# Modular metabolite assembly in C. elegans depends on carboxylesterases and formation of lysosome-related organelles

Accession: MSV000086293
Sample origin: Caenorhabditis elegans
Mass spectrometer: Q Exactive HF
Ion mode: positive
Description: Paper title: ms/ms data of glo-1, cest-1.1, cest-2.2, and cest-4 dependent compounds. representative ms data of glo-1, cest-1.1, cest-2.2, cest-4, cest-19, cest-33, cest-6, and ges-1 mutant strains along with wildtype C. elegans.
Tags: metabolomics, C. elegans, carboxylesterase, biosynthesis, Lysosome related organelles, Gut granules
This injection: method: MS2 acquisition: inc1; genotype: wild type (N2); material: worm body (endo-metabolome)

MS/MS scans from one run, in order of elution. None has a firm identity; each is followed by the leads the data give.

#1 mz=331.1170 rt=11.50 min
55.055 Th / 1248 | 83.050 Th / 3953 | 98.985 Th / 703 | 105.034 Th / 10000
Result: Low-mass fragments fit 83.050 C5H7O+, 55.055 C4H7+.

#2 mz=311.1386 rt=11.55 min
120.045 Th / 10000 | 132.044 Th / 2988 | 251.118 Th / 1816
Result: Losses from the precursor: C2H4O2 to 251.118. Peaks explained: 251.118 C16H15N2O+, 132.044 C8H6NO+, 120.045 C7H6NO+. Likely formula C18H18N2O3 ([M+H]+, ion C18H19N2O3+). (p = 0.71)

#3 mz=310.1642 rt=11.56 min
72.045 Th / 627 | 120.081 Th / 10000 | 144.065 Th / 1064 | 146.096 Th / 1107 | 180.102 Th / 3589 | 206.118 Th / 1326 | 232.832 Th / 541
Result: Assigned ions: 206.118 C12H16NO2+, 180.102 C10H14NO2+, 146.096 C10H12N+, 144.065 C6H10NO3+, 120.081 C8H10N+, 72.045 C3H6NO+. Tentative composition C16H24NO5+. (p = 0.56)

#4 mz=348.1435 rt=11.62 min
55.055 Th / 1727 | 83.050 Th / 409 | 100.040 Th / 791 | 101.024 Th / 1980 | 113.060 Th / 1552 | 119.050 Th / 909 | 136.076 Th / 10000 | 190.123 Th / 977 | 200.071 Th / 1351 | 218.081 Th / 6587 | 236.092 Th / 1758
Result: Fragments: 218.081 C12H12NO3+, 136.076 C8H10NO+, 101.024 C4H5O3+. Tentative composition C18H22NO6+. (p = 0.87)

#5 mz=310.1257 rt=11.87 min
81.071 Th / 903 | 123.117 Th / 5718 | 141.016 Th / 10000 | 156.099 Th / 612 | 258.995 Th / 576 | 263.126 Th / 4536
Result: Tentative composition C18H17N2O3+. What was isolated is the M+1 isotope of that ion.

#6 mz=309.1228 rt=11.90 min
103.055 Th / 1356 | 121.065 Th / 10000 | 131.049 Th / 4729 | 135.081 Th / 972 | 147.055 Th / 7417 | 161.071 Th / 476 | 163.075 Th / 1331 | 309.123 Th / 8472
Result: Main product ions: 147.055 C8H7N2O+, 131.049 C9H7O+, 121.065 C8H9O+, 103.055 C8H7+. Likely formula C18H16N2O3 ([M+H]+, ion C18H17N2O3+). (p = 0.80).
Ranked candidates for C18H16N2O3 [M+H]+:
COC(=O)C(Cc1ccccc1)n1cnc2ccccc2c1=O (in silico) (16%)
none of these (84%)

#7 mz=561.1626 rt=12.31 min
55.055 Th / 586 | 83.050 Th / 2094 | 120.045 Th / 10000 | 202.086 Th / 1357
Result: Low-mass fragments fit 83.050 C5H7O+, 55.055 C4H7+. Ranked ion formulas (unconfirmed): C31H26N2NaO7+, score 0.09.

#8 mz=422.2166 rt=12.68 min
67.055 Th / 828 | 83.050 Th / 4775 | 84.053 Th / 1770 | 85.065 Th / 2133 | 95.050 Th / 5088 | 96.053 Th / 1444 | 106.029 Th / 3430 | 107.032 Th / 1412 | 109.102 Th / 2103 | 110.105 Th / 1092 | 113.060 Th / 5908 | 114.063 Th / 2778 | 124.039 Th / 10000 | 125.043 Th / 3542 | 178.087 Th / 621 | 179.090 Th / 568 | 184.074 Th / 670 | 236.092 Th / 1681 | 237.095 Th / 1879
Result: Low-mass fragments fit 124.039 C6H6NO2+, 113.060 C6H9O2+, 109.102 C8H13+, 95.050 C6H7O+, 85.065 C5H9O+, 83.050 C5H7O+, 67.055 C5H7+.

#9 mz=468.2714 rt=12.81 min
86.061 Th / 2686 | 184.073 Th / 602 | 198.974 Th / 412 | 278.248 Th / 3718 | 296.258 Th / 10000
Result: Low-mass fragments fit 86.061 C4H8NO+.

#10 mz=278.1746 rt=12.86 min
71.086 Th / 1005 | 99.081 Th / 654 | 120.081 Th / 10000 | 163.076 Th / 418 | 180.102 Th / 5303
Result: Fragments: 180.102 C10H14NO2+, 120.081 C8H10N+, 99.081 C6H11O+, 71.086 C5H11+. Tentatively Phe-C7:0, CCCCCCC(=O)NC(Cc1ccccc1)C(=O)O or a related isomer (C16H23NO3, [M+H]+). (p = 0.65)

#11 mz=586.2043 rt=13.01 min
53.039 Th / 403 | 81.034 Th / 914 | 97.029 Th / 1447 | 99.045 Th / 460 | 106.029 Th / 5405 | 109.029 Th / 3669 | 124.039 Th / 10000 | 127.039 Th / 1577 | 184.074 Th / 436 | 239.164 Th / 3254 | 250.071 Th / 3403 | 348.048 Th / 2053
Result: Low-mass fragments fit 124.039 C6H6NO2+, 109.029 C6H5O2+, 97.029 C5H5O2+, 81.034 C5H5O+.

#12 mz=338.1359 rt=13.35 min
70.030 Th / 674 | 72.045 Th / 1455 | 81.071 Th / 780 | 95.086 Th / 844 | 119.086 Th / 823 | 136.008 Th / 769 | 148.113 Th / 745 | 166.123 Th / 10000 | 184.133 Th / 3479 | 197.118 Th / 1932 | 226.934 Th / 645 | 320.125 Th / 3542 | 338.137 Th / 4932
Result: Losses from the precursor: H2O to 320.125, C2H8NO4P to 197.118. Low-mass fragments fit 148.113 C10H14N+, 119.086 C9H11+, 95.086 C7H11+, 81.071 C6H9+, 72.045 C3H6NO+, 70.030 C3H4NO+.

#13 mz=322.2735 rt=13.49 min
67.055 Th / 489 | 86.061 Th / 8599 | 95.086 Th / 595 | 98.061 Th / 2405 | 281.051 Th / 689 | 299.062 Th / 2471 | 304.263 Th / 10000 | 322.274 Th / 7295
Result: Losses from the precursor: H2O to 304.263. Peaks explained: 98.061 C5H8NO+, 95.086 C7H11+, 86.061 C4H8NO+. The ion is C20H36NO2+.

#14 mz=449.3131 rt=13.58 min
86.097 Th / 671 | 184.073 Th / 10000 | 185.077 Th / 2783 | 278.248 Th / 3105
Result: Assigned ions: 184.073 C5H15NO4P+, 86.097 C5H12N+. Tentative composition C22H46N2O5P+. (p = 0.80)

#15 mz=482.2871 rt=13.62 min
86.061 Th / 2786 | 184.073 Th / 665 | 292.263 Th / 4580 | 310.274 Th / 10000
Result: Fragments: 184.073 C5H15NO4P+, 86.061 C4H8NO+. Tentative composition C22H45NO8P+.

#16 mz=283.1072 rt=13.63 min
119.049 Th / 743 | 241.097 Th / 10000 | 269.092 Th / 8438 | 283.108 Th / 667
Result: Losses from the precursor: C2H2O to 241.097. Likely formula C16H14N2O3 ([M+H]+, ion C16H15N2O3+).

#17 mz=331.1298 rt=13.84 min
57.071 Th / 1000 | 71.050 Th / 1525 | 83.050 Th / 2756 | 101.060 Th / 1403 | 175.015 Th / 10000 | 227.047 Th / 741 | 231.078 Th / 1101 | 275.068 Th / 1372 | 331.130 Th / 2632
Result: Losses from the precursor: C4H8 to 275.068. Low-mass fragments fit 101.060 C5H9O2+, 83.050 C5H7O+, 71.050 C4H7O+, 57.071 C4H9+. Ranked ion formulas (unconfirmed): C12H24N2NaO5S+, score 0.18.

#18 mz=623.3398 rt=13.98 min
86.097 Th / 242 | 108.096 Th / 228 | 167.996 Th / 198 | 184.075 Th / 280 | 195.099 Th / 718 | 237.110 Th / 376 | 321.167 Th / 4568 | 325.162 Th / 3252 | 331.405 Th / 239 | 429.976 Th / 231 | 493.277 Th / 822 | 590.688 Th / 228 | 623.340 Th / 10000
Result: Assigned ions: 325.162 C15H26NaO6+, 321.167 C16H26NaO5+. Tentative composition C31H52NaO11+. (p = 0.58)

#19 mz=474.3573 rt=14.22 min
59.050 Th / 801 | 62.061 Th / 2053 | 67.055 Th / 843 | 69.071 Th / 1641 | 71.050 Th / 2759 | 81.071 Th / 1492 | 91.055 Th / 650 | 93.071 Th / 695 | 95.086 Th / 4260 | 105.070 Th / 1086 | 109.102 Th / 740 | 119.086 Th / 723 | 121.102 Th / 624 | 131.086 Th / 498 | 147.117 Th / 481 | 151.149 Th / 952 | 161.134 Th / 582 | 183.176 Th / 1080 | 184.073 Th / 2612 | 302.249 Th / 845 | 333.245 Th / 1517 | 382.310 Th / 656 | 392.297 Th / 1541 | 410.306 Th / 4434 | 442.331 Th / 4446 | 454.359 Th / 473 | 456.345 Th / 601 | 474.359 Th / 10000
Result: Low-mass fragments fit 151.149 C11H19+, 119.086 C9H11+, 109.102 C8H13+, 105.070 C8H9+, 95.086 C7H11+, 81.071 C6H9+, 71.050 C4H7O+, 69.071 C5H9+.
